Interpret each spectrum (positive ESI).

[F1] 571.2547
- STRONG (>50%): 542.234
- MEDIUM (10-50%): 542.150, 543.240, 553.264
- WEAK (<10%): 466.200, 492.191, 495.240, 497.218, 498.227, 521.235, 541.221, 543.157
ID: Ion formula C32H35N4O6+; adduct and structure open. This scan alone may not settle the call. Retention 1202 s.

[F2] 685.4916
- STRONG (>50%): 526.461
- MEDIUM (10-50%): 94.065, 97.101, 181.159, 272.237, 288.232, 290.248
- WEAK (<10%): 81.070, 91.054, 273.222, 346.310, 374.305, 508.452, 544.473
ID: Likely the lipid PE-Cer 35:4;O3 (C37H69N2O7P, [M+H]+). Estimated probability 0.80. Retention 1194 s.
Peak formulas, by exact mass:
- m/z 544.473 C35H62NO3+ (loss of C2H8NO4P)
- m/z 526.461 C35H60NO2+ (loss of C2H10NO5P)
- m/z 508.452 C35H58NO+ (loss of C2H12NO6P)
- m/z 374.305 C24H40NO2+
- m/z 346.310 C23H40NO+
- m/z 290.248 C19H32NO+
- m/z 288.232 C19H30NO+
- m/z 273.222 C19H29O+
- m/z 272.237 C19H30N+
- m/z 181.159 C12H21O+
- m/z 97.101 C7H13+
- m/z 94.065 C6H8N+
- m/z 91.054 C7H7+
- m/z 81.070 C6H9+

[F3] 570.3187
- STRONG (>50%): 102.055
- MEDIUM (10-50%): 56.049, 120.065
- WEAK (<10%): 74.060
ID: Formula candidates: C29H49NO8P+ (score 0.57, explains 100%). Top candidate: [M+H]+ of C29H48NO8P. Under C29H49NO8P+: fragments: 120.065 C4H10NO3+, 102.055 C4H8NO2+, 74.060 C3H8NO+, 56.049 C3H6N+. Retention 1184 s.

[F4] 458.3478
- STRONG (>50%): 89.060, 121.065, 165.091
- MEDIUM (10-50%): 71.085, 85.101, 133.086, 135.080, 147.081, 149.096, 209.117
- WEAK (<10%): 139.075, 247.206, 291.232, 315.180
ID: Tentatively CCCCCCCCCc1ccc(OCCOCCOCCOCCOCCO)cc1 or a related isomer (C25H44O6, [M+NH4]+). Likely class: Benzene and substituted derivatives. Estimated probability 0.51. Retention 1179 s.
Peak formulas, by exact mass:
- m/z 315.180 C16H27O6+ (loss of C9H21N)
- m/z 247.206 C17H27O+
- m/z 209.117 C12H17O3+
- m/z 165.091 C10H13O2+
- m/z 149.096 C10H13O+
- m/z 147.081 C10H11O+
- m/z 139.075 C8H11O2+
- m/z 135.080 C9H11O+
- m/z 121.065 C8H9O+
- m/z 85.101 C6H13+
- m/z 71.085 C5H11+
Possible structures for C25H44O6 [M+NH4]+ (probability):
- CCCCCCCCCc1ccc(OCCOCCOCCOCCOCCO)cc1 17%
- CCCCCCC(C)(C)c1ccc(OCCOCCOCCOCCOCCO)cc1 13%
- something else 70%

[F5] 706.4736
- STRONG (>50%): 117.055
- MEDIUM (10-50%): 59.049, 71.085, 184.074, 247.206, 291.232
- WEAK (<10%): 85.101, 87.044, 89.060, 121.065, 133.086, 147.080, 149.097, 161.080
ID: [M+NH4]+ of C36H64O12; best candidate, uncertain: CCCCCCCCCc1ccc(OCCOCCOCCOCCOCCOCCOCCOCCOCCOCC(=O)OC)cc1. Likely class: Phenol ethers. Estimated probability 0.63. Retention 1204 s.
Peak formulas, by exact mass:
- m/z 291.232 C19H31O2+
- m/z 247.206 C17H27O+
- m/z 184.074 C9H12O4+•
- m/z 147.080 C10H11O+
- m/z 121.065 C8H9O+
- m/z 117.055 C5H9O3+
- m/z 89.060 C4H9O2+
- m/z 87.044 C4H7O2+
- m/z 85.101 C6H13+
- m/z 71.085 C5H11+
- m/z 59.049 C3H7O+
Possible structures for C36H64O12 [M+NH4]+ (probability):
- CCCCCCCCCc1ccc(OCCOCCOCCOCCOCCOCCOCCOCCOCCOCC(=O)OC)cc1 63%
- CCCCCCCCCc1ccc(OCCOCCOCCOCCOCCOCCOCCOCCOCCOCCC(=O)O)cc1 6%
- something else 31%

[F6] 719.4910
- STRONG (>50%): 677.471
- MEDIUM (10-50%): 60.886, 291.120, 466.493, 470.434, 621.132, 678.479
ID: Best ion formula, uncertain: C36H72NaO12+. Another ion of the same compound would help confirm this. Retention 1175 s.

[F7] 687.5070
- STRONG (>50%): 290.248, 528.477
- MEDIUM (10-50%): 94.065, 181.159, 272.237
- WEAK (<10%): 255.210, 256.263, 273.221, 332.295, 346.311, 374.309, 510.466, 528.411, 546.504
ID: Likely the lipid PE-Cer 35:3;O3 (C37H71N2O7P, [M+H]+). Estimated probability 0.83. Retention 1207 s.
Peak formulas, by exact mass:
- m/z 528.477 C35H62NO2+ (loss of C2H10NO5P)
- m/z 510.466 C35H60NO+ (loss of C2H12NO6P)
- m/z 346.311 C23H40NO+
- m/z 332.295 C22H38NO+
- m/z 290.248 C19H32NO+
- m/z 273.221 C19H29O+
- m/z 272.237 C19H30N+
- m/z 256.263 C16H34NO+
- m/z 255.210 C19H27+
- m/z 181.159 C12H21O+
- m/z 94.065 C6H8N+

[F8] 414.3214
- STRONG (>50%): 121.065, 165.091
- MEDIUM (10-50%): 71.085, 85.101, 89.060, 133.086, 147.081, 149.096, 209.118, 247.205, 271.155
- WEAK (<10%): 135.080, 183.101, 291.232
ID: Tentatively nonoxynol 4, CCCCCCCCCc1ccc(OCCOCCOCCOCCO)cc1 or a related isomer (C23H40O5, [M+NH4]+). Estimated probability 0.51. Retention 1173 s.
Peak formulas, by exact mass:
- m/z 271.155 C14H23O5+ (loss of C9H21N)
- m/z 209.118 C12H17O3+
- m/z 183.101 C10H15O3+
- m/z 165.091 C10H13O2+
- m/z 149.096 C10H13O+
- m/z 147.081 C10H11O+
- m/z 135.080 C9H11O+
- m/z 121.065 C8H9O+
- m/z 85.101 C6H13+
- m/z 71.085 C5H11+
Possible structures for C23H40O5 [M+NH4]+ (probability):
- CCCCCCC(C)(C)c1ccc(OCCOCCOCCOCCO)cc1 30%
- nonoxynol 4, CCCCCCCCCc1ccc(OCCOCCOCCOCCO)cc1 15%
- something else 55%

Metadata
Source given for the study: environmental samples
Mass spectrometer: Q Exactive
Preparation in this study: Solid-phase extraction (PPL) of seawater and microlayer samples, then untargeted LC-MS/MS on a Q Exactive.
Setting: seaspray mesocosm
Extract: solid-phase extraction (PPL)
Material: total organic matter
Dataset: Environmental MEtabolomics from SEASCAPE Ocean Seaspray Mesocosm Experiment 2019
